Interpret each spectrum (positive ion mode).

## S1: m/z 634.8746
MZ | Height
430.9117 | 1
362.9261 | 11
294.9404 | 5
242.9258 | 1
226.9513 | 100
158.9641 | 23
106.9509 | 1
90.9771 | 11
Reads as inorganic or metal-containing ion. Confidence 0.80. Eluted at 1.8 min.

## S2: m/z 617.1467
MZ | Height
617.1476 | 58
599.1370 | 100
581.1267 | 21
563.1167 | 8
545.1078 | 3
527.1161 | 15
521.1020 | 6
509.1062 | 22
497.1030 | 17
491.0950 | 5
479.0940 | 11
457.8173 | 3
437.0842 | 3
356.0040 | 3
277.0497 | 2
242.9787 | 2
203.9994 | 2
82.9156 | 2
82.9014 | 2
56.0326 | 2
[M+Na]+ of C27H30O15, probably Vicenin 2, O=c1cc(-c2ccc(O)cc2)oc2c(C3OC(CO)C(O)C(O)C3O)c(O)c(C3OC(CO)C(O)C(O)C3O)c(O)c12. Likely class: Flavonoids. Confidence 0.82. Eluted at 3.4 min.
Peak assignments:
479.0940: C23H20NaO10+
497.1030: C23H22NaO11+
599.1370: C27H28NaO14+
617.1476: C27H30NaO15+ precursor
Chance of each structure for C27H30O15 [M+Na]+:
Vicenin 2, O=c1cc(-c2ccc(O)cc2)oc2c(C3OC(CO)C(O)C(O)C3O)c(O)c(C3OC(CO)C(O)C(O)C3O)c(O)c12, p=0.82
O=c1c(-c2ccc(O)cc2)coc2c(C3OC(CO)C(O)C(O)C3O)c(O)c(C3OC(CO)C(O)C(O)C3O)c(O)c12, p=0.04
not listed, p=0.14

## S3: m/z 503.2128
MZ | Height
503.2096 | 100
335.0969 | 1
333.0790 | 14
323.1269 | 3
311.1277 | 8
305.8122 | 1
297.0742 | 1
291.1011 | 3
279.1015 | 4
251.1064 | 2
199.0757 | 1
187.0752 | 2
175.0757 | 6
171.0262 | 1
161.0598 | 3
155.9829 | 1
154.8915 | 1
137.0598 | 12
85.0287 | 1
Likely formula C21H36O12 ([M+Na]+, ion C21H36NaO12+). A better scan would help confirm this. Confidence 0.85. Eluted at 4.4 min.
Peak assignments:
85.0287: C4H5O2+
137.0598: C8H9O2+
161.0598: C10H9O2+
171.0262: C5H8NaO5+
175.0757: C11H11O2+
187.0752: C12H11O2+
199.0757: C13H11O2+
251.1064: C17H15O2+
333.0790: C11H18NaO10+
503.2096: C21H36NaO12+ precursor

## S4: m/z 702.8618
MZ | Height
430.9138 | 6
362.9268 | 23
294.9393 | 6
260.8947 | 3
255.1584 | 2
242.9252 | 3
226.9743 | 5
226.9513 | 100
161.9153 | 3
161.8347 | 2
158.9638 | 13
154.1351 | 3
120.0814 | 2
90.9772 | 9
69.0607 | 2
Probably not a sample metabolite as such: salt cluster ion, C7H14O21P2Na9+. A better scan would help confirm this. Confidence 0.77. Eluted at 1.8 min.

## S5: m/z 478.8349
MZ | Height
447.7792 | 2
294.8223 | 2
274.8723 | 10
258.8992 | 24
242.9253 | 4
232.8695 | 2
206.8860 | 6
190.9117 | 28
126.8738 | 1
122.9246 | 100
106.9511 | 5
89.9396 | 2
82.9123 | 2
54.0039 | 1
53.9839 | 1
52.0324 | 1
Reads as inorganic or metal-containing ion. Confidence 0.80. Eluted at 1.8 min.

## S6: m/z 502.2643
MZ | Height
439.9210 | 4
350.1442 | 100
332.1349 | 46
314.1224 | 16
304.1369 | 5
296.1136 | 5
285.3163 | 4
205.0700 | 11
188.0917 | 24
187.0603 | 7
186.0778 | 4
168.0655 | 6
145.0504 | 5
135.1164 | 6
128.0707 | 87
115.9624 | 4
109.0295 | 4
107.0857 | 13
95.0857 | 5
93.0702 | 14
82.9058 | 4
Tentative composition C24H40NO10+. Confidence 0.70. Eluted at 4.2 min.
Peak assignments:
93.0702: C7H9+
95.0857: C7H11+
107.0857: C8H11+
128.0707: C6H10NO2+
135.1164: C10H15+
145.0504: C6H9O4+
168.0655: C8H10NO3+
187.0603: C8H11O5+
188.0917: C8H14NO4+
205.0700: C8H13O6+
296.1136: C14H18NO6+
314.1224: C14H20NO7+
332.1349: C14H22NO8+
350.1442: C14H24NO9+

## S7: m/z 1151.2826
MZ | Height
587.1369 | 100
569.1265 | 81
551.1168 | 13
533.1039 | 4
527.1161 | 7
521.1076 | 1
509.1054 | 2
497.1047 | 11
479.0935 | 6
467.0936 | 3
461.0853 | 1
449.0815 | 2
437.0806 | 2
Ion formula C52H56NaO28+; adduct and structure open. Some main peaks are unassigned, so the spectrum may be mixed. Eluted at 4.0 min.

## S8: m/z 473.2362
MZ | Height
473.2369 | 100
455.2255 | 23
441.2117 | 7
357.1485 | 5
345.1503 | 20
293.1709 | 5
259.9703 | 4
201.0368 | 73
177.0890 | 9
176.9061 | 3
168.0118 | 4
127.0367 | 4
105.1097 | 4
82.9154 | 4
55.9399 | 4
Tentative composition C21H38NaO10+. Confidence 0.71. Eluted at 4.5 min.
Peak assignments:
127.0367: C4H8NaO3+
177.0890: C9H14NaO2+
201.0368: C6H10NaO6+
293.1709: C15H26NaO4+
345.1503: C14H26NaO8+
441.2117: C20H34NaO9+
455.2255: C21H36NaO9+
473.2369: C21H38NaO10+ precursor

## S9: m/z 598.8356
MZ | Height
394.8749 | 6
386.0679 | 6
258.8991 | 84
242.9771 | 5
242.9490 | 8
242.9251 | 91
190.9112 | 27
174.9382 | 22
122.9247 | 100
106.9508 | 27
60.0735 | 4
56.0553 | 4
Reads as inorganic or metal-containing ion. Confidence 0.80. Eluted at 1.8 min.

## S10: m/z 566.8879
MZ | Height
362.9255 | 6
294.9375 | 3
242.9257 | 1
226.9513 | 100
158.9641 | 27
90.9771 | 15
Reads as inorganic or metal-containing ion. Confidence 0.80. Eluted at 1.8 min.

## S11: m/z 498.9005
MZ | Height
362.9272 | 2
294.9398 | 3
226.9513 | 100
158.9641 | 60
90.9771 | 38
Probably not a sample metabolite as such: salt cluster ion, C7H3O10F6Na6+. Confidence 0.96. Eluted at 1.8 min.

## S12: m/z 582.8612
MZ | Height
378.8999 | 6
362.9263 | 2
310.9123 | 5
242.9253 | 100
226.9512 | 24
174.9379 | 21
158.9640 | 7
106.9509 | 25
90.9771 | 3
Reads as inorganic or metal-containing ion. Confidence 0.80. Eluted at 1.8 min.

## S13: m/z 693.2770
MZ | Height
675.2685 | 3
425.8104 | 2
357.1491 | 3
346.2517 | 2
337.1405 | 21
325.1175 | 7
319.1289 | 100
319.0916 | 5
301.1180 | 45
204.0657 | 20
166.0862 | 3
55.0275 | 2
Likely formula C35H40N4O11 ([M+H]+, ion C35H41N4O11+). Likely class: Tetrapyrroles and derivatives. Confidence 0.74. Eluted at 4.8 min.
Peak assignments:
204.0657: C11H10NO3+
301.1180: C16H17N2O4+
319.0916: C15H15N2O6+
319.1289: C16H19N2O5+
325.1175: C18H17N2O4+
337.1405: C16H21N2O6+
Chance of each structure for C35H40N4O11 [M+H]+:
COC(=O)C1C(=O)c2c([nH]c(Cc3[nH]c(C=O)c(C)c3CCO)c2C)C1c1[nH]c(C=C2NC(=O)C(C(O)CO)=C2CO)c(C)c1CCC(=O)O (in silico), p=0.11
not listed, p=0.89

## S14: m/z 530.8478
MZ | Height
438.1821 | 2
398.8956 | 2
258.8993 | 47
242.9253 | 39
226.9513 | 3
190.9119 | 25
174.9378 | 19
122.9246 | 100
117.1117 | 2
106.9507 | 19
Reads as inorganic or metal-containing ion. Confidence 0.80. Eluted at 1.8 min.

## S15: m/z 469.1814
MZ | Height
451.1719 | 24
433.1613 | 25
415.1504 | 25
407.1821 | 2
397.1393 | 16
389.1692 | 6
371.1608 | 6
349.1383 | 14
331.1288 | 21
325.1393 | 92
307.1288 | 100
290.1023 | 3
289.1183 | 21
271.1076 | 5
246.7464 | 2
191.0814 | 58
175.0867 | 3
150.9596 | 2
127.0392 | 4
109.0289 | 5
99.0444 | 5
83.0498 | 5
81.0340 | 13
Tentative composition C21H29N2O10+. Confidence 0.85. Eluted at 4.4 min.
Peak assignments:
81.0340: C5H5O+
83.0498: C5H7O+
99.0444: C5H7O2+
109.0289: C6H5O2+
127.0392: C6H7O3+
191.0814: C10H11N2O2+
271.1076: C15H15N2O3+
289.1183: C15H17N2O4+
307.1288: C15H19N2O5+
325.1393: C15H21N2O6+
331.1288: C17H19N2O5+
349.1383: C17H21N2O6+
371.1608: C20H23N2O5+
389.1692: C20H25N2O6+
397.1393: C21H21N2O6+
415.1504: C21H23N2O7+
433.1613: C21H25N2O8+
451.1719: C21H27N2O9+

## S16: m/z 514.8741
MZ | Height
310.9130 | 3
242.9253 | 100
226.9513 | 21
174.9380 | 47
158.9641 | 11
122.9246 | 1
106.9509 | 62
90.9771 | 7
Reads as inorganic or metal-containing ion. Confidence 0.80. Eluted at 1.8 min.

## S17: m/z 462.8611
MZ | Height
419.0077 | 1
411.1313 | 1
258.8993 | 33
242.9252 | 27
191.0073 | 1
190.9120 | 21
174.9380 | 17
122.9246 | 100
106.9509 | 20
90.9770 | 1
Reads as inorganic or metal-containing ion. Confidence 0.80. Eluted at 1.8 min.

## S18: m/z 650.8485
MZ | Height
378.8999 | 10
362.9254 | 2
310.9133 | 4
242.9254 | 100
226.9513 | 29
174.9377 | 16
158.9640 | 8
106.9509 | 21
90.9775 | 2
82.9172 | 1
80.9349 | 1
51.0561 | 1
Reads as inorganic or metal-containing ion. Confidence 0.80. Eluted at 1.8 min.

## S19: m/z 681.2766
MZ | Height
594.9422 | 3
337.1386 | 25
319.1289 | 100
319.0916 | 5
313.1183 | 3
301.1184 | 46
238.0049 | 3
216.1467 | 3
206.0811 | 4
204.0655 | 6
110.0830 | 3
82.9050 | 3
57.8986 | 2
Tentative composition C33H45O15+. This ion alone may not settle the call. Some main peaks are unassigned, so the spectrum may be mixed. Eluted at 4.4 min.

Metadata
Sample origin: Amphicarpaea bracteata
Mass spectrometer: Orbitrap Fusion
This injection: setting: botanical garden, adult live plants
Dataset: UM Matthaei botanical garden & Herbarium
